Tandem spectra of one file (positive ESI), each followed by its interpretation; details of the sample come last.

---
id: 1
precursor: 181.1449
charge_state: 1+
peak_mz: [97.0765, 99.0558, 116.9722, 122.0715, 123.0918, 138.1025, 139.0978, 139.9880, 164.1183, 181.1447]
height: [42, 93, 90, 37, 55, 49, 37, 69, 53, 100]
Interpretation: Tentative composition C9H17N4+. RT = 10.3 min.
Assigned peaks: 97.0765: C5H9N2+ (loss of C4H8N2); 122.0715: C6H8N3+ (loss of C3H9N); 123.0918: C7H11N2+ (loss of C2H6N2); 138.1025: C7H12N3+ (loss of C2H5N); 139.0978: C6H11N4+ (loss of C3H6); 164.1183: C9H14N3+ (loss of NH3); 181.1447: C9H17N4+ (precursor)

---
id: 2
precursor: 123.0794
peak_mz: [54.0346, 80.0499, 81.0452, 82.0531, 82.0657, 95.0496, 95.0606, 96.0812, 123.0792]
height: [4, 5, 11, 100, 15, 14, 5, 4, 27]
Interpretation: Small ions: 95.0496 C6H7O+, 82.0657 C5H8N+, 81.0452 C4H5N2+. RT = 10.3 min

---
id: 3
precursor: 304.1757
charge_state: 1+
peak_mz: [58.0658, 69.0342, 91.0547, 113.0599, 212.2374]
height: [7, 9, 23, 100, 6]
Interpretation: [M+NH4]+ of C14H22O6, probably C=C(C)C(=O)OCCOCCOCCOC(=O)C(=C)C. Likely class: Carboxylic acids and derivatives. RT = 10.3 min.
Assigned peaks: 69.0342: C4H5O+ from *C(=O)C(=C)C; 91.0547: C7H7+; 113.0599: C6H9O2+ from *CCOC(=O)C(=C)C
Chance of each structure for C14H22O6 [M+NH4]+: C=C(C)C(=O)OCCOCCOCCOC(=O)C(=C)C 75%; something else 25%

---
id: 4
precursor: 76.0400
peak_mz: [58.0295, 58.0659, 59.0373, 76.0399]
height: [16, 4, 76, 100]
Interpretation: Tentative composition C2H6NO2+. RT = 10.3 min.
Assigned peaks: 58.0295: C2H4NO+ (loss of H2O); 76.0399: C2H6NO2+ (precursor)
Chance of each structure for C2H5NO2 [M+H]+: N,N-dihydroxyethenamine, C=CN(O)O 11%; Glycine, NCC(=O)O 8%; Nitroethane, CC[N+](=O)[O-] 6%; 2-hydroxyacetamide, NC(=O)CO 5%; Acetohydroxamic acid, CC(=O)NO 4%; something else 66%

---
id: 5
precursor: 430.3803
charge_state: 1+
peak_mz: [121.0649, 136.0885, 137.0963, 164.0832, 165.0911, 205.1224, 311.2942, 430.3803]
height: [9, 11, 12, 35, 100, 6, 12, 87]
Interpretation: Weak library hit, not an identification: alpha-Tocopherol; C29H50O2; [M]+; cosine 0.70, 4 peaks. RT = 10.3 min

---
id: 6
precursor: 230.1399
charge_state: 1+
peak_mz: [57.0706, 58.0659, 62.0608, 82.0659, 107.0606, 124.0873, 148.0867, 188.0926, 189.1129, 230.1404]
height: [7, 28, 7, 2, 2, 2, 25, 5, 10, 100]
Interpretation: Ion formula C12H16N5+; adduct and structure open. A better scan would help confirm this. RT = 10.4 min.
Assigned peaks: 57.0706: C4H9+ (loss of C8H7N5); 58.0659: C3H8N+ (loss of C9H8N4); 82.0659: C5H8N+ (loss of C7H8N4); 107.0606: C6H7N2+ (loss of C6H9N3); 124.0873: C6H10N3+ (loss of C6H6N2); 148.0867: C8H10N3+ (loss of C4H6N2); 230.1404: C12H16N5+ (precursor)

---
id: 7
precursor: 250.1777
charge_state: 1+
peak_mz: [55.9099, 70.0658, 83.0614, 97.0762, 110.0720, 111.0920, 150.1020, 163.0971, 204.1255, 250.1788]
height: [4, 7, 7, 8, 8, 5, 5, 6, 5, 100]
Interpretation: Tentative composition C11H20N7+. RT = 10.4 min.
Assigned peaks: 70.0658: C4H8N+ (loss of C7H12N6); 83.0614: C4H7N2+ (loss of C7H13N5); 97.0762: C5H9N2+ (loss of C6H11N5); 110.0720: C5H8N3+ (loss of C6H12N4); 111.0920: C6H11N2+ (loss of C5H9N5); 204.1255: C10H14N5+ (loss of CH6N2); 250.1788: C11H20N7+ (precursor)
Chance of each structure for C11H19N7 [M+H]+: CCCNCc1cn(Cc2ncnn2CC)nn1 14%; CCCNC(Cc1nnn(C)n1)c1cncn1C 5%; CCCc1nn(C)c(NCCn2ccnn2)c1N 3%; something else 78%

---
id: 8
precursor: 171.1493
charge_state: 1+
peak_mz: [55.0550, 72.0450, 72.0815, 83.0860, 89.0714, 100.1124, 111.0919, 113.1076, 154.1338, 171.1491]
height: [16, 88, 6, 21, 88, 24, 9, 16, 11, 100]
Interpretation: Ion C9H19N2O+, likely [M+H]+ of C9H18N2O; structure open. RT = 10.4 min.
Assigned peaks: 55.0550: C4H7+ (loss of C5H12N2O); 72.0450: C3H6NO+ (loss of C6H13N); 72.0815: C4H10N+ (loss of C5H9NO); 83.0860: C6H11+ (loss of C3H8N2O); 89.0714: C3H9N2O+ (loss of C6H10); 100.1124: C6H14N+ (loss of C3H5NO); 111.0919: C6H11N2+ (loss of C3H8O); 113.1076: C6H13N2+ (loss of C3H6O); 171.1491: C9H19N2O+ (precursor)
Chance of each structure for C9H18N2O [M+H]+: 3-Cyclohexyl-1,1-dimethylurea, CN(C)C(=O)NC1CCCCC1 27%; something else 73%

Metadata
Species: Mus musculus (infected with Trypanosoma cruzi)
Mass spectrometer: Q Exactive
Study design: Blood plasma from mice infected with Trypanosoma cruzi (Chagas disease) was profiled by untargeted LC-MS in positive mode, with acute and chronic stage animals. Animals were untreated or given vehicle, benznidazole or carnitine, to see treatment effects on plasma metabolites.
Material: blood plasma
Extract: methanol (100%)
Health: acute Chagas disease
Method: polar C18, positive mode, Q Exactive
Latitude and longitude as deposited: 35.19 N, 97.44 W
Treatment: vehicle
Dataset: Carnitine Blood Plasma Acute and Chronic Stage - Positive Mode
